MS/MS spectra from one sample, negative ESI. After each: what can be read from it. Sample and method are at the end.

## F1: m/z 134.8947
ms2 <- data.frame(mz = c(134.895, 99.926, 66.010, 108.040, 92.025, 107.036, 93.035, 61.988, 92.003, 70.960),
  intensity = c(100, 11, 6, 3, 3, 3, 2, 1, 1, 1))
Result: Unknown. The spectrum may be mixed. Retention 3.9 min. Collision energy 77.

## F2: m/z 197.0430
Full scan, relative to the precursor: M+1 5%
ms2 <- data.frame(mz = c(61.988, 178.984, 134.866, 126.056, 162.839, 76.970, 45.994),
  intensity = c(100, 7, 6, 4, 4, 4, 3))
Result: Best ion formula, uncertain: C7H10NaO5-. Another ion of the same compound would help confirm this. Much of the strong signal is not assigned to this ion. Retention 3.9 min. Collision energy 77.

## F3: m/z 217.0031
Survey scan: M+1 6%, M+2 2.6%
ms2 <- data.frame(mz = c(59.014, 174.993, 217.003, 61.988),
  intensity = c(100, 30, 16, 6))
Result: Precursor loses C2H2O to 174.993. By mass alone: 59.014 C2H3O2-. Retention 3.9 min. Collision energy 77.

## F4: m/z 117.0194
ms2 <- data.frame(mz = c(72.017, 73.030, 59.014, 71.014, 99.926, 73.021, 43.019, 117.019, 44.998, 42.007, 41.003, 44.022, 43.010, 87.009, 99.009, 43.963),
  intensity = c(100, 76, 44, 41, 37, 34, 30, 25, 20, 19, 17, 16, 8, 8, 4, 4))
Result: Precursor loses CO2 to 73.030, CH2O2 to 71.014. By mass alone: 87.009 C3H3O3-, 73.030 C3H5O2-, 71.014 C3H3O2-, 59.014 C2H3O2-, 43.019 C2H3O-, 41.003 C2HO-. The spectrum may be mixed. Retention 3.9 min. Collision energy 77.

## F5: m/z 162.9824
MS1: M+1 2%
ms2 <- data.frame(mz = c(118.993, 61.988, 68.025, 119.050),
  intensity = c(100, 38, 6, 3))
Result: Best ion formula, uncertain: C3F5O2-. Retention 4.0 min. Collision energy 77.
Fragment ions: 118.993 C2F5- (loss of CO2)

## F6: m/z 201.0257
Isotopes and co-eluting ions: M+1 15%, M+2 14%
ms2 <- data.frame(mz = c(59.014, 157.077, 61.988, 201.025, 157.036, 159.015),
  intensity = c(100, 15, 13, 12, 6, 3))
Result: Not annotated. Retention 4.0 min. Collision energy 77.

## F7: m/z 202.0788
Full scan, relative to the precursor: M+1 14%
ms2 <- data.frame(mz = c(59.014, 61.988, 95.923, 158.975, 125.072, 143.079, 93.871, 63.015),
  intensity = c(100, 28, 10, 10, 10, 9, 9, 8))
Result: By mass alone: 125.072 C6H9N2O-. Retention 4.0 min. Collision energy 77.

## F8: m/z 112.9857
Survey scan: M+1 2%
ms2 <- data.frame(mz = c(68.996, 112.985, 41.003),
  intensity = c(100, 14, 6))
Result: Likely Trifluoroacetic acid, O=C(O)C(F)(F)F (C2HF3O2, [M-H]-). Retention 4.0 min. Collision energy 77.
Fragment ions: 68.996 CF3- (loss of CO2); 112.985 precursor
Possible structures for C2HF3O2 [M-H]- (probability): Trifluoroacetic acid, O=C(O)C(F)(F)F 82%; something else 18%

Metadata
Organism: Mus musculus
MS platform: Thermo orbitrap exploris 240
Preparation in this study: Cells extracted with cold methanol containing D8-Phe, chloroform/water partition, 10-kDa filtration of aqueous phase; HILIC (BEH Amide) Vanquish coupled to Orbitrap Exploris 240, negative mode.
Run details: treatment: 13C-labelled BCAA (Leu, Ile, Val) tracer; material: differentiated brown adipocytes; time: 6 h; genotype: MBC knockout; chromatography: HILIC; ACQUITY UPLC BEH Amide (100 × 2.1mm, 1.7um)
Title: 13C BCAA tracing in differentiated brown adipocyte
